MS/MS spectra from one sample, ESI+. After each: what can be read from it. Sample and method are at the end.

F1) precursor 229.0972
(98.0262,3)
(115.0591,7)
(120.0656,4)
(120.0875,7)
(130.1095,4)
(135.0882,8)
(142.0685,8)
(146.0558,3)
(152.9504,5)
(153.0517,4)
(153.0676,4)
(158.0905,3)
(170.0830,3)
(180.1021,3)
(182.0833,5)
(183.0930,100) = C12H11N2+ (loss of CH2O2)
(184.0932,13)
(185.1010,5)
(205.0353,4)
Annotation?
Tentative composition C13H13N2O2+. The call may need more than this one scan. Confidence 0.63. RT 2.4 min.
Possible structures for C13H12N2O2 [M+H]+ (probability): CC1=NC(C(=O)O)Cc2c1[nH]c1ccccc21 32% | none of these 68%

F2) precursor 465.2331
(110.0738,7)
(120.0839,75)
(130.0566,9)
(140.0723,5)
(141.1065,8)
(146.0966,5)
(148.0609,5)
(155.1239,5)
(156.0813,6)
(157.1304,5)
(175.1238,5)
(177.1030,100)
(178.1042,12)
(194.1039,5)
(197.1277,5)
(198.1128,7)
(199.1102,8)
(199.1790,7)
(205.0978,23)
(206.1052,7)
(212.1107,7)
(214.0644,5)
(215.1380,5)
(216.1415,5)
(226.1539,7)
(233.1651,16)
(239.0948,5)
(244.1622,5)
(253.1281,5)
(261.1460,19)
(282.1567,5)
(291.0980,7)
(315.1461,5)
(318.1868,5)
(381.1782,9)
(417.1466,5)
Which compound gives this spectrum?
Low-mass fragments fit 156.0813 C11H10N+, 140.0723 C7H10NO2+. RT 2.9 min.

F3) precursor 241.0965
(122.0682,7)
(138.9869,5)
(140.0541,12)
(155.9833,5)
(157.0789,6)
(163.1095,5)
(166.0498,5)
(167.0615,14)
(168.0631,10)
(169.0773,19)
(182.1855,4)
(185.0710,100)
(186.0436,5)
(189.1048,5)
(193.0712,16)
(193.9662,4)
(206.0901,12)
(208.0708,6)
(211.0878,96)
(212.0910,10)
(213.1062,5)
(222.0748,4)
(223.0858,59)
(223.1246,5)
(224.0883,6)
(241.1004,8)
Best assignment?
Mass differences fit H2O to 223.0858, CH2O to 211.0878. Tentative formulas, best first: C14H13N2O2+ (50% of fragment height). The first would be C14H12N2O2 as [M+H]+. Assuming C14H13N2O2+: peaks explained: 223.0858 C14H11N2O+, 211.0878 C13H11N2O+, 185.0710 C11H9N2O+, 169.0773 C11H9N2+, 167.0615 C11H7N2+. RT 4.0 min.

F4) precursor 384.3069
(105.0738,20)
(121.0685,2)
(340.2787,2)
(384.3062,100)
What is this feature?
Composition C20H43NNaO4+; not identified further. This ion alone may not settle the call. RT 5.0 min.

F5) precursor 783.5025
(157.0697,2)
(185.0570,2)
(207.1146,7) = C11H15N2O2+
(208.1168,2)
(212.1044,2)
(226.1202,3)
(290.1890,2)
(308.1959,100)
(309.1983,15)
(310.1898,3)
(310.2165,2)
(374.2404,35) = C16H32N5O5+
(375.2519,11)
(376.3618,2)
(392.2528,84)
(393.1507,2)
(393.2587,20)
(394.2589,2)
(398.2870,3)
(404.1957,2)
(414.2358,10) = C18H32N5O6+
(622.0220,2)
(718.4932,2)
(744.8713,3)
What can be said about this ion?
Tentative composition C42H67N6O8+. This ion alone may not settle the call. Confidence 0.65. RT 5.7 min.

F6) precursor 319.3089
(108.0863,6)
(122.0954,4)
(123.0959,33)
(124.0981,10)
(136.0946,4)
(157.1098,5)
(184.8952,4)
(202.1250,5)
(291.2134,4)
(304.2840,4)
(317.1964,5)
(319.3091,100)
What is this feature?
Tentative composition C21H39N2+. A better scan would help confirm this. RT 9.0 min.

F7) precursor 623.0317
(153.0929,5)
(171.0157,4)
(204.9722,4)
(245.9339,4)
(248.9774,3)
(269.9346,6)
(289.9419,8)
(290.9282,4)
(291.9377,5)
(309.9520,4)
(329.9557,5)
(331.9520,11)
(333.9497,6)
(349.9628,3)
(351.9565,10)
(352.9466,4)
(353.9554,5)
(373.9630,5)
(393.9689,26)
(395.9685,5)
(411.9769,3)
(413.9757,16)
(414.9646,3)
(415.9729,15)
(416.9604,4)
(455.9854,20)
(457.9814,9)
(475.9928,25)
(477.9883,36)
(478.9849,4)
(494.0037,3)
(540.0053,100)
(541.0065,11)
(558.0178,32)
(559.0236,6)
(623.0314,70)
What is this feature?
Low-mass fragments fit 153.0929 C9H13O2+. Tentative formulas, best first: C21H19O22+ (100% of fragment height). RT 9.3 min.

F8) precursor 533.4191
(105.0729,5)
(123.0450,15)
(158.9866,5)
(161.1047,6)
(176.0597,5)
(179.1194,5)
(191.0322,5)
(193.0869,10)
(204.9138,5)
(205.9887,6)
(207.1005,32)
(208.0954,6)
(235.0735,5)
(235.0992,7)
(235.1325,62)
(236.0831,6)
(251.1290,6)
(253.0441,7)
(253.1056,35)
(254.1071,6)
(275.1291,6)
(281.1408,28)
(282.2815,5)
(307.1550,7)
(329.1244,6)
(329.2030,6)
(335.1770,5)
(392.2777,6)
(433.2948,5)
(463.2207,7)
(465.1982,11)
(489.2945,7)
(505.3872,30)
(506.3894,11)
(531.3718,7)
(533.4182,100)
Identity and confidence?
Mass differences fit C2H4 to 505.3872. Tentative formulas, best first: C33H57O5+ (66% of fragment height). The first would be C33H56O5 as [M+H]+. Assuming C33H57O5+: assigned ions: 505.3872 C31H53O5+, 433.2948 C26H41O5+, 307.1550 C17H23O5+, 281.1408 C15H21O5+, 275.1291 C16H19O4+, 253.1056 C13H17O5+, 251.1290 C14H19O4+, 235.1325 C14H19O3+, 235.0992 C13H15O4+, 207.1005 C12H15O3+, 193.0869 C11H13O3+, 123.0450 C7H7O2+. RT 11.7 min.

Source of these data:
Organism or sample type: Bacillus subtilis
Acquired on: maXis
Genotype: morphotype T
Strain: EA-CB0015
Study: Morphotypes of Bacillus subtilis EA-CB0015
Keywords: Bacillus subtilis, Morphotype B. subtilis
